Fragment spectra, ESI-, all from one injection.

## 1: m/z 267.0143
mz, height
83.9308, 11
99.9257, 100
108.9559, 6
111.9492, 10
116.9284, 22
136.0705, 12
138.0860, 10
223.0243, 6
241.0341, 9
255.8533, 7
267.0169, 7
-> Likely inorganic or metal-containing ion.

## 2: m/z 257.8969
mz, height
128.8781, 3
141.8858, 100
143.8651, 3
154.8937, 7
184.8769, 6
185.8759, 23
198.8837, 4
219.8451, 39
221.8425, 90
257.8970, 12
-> Likely inorganic or metal-containing ion.

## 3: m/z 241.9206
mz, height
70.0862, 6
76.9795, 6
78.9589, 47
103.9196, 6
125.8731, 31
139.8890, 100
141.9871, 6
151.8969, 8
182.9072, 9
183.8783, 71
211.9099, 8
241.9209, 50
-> Likely inorganic or metal-containing ion.
